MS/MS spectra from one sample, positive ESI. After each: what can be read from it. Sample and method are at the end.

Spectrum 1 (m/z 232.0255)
207.9438 11
204.0309 22 C7H10NO4S+ (CO lost)
202.9947 10
189.0328 15
188.0344 51
186.0200 51 C7H8NO3S+ (CH2O2 lost)
177.9718 11
171.0271 18
170.0258 100 C7H8NO2S+ (CH2O3 lost)
169.0109 10
168.0095 20 C7H6NO2S+ (CH2O2 + H2O lost)
159.0098 10 C6H7O3S+ (C2H3NO2 lost)
152.0346 10 C7H6NO3+ (CH4O2S lost)
148.1215 10
147.9667 10
114.0901 64
97.0969 12
96.0819 10
ID: Best ion formula, uncertain: C8H10NO5S+. This scan alone may not settle the call. (p = 0.74). tR 1.1 min.

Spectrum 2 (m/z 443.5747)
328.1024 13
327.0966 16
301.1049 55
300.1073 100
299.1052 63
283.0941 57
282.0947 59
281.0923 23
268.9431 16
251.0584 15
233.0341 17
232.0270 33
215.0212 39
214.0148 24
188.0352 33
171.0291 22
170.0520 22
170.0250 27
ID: No confident formula. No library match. tR 1.2 min.

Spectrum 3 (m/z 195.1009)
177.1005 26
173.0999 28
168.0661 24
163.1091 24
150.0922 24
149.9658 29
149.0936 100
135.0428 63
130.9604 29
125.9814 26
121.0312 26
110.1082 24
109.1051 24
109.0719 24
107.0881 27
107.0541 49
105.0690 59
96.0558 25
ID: Best ion formula, uncertain: C11H15O3+. May be an in-source fragment. Some main peaks are unassigned, so the spectrum may be mixed. tR 5.1 min.

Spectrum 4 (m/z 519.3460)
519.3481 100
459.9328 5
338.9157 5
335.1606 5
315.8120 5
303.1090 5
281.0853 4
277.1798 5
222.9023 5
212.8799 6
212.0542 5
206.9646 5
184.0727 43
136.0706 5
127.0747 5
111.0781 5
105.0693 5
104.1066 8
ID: Fragments with one fitting formula: 105.0693 C8H9+, 104.1066 C5H14NO+. No confident formula. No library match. tR 5.2 min.

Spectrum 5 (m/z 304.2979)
304.2980 100 C21H38N+ precursor
284.0105 7
272.9973 4
269.0111 5
259.0122 7
256.0071 7
242.0097 5
237.9915 7
235.9978 5
223.9981 4
217.9348 5
214.9345 5
214.2453 5
213.2394 31
212.2359 98 C14H30N+ (C7H8 lost)
184.0750 8
92.0565 8
91.0543 33 C7H7+
ID: Ion formula C21H38N+; adduct and structure open. Likely class: Benzene and substituted derivatives. This scan alone may not settle the call. (p = 0.97). tR 5.9 min.

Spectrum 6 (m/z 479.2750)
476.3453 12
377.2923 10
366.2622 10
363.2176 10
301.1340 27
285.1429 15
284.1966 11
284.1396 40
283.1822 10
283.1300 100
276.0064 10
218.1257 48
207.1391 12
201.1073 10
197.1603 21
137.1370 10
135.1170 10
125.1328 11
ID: Fragments with one fitting formula: 135.1170 C10H15+, 125.1328 C9H17+. No confident formula. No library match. tR 9.5 min.

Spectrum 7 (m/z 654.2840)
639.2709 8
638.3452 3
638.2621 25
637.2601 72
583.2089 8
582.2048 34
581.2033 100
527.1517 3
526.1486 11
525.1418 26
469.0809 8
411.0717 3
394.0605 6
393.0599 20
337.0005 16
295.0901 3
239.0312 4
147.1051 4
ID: Precursor loses NH3 to 637.2601. Formula candidates: C34H44N3O8S+ (93% of fragment height). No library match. tR 9.6 min.

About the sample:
Species: Homo sapiens
MS platform: maXis
Sample: method: organic extract, maXis; material: gastrointestinal mucosal biopsy or stool
Study: Human dataset
Accession: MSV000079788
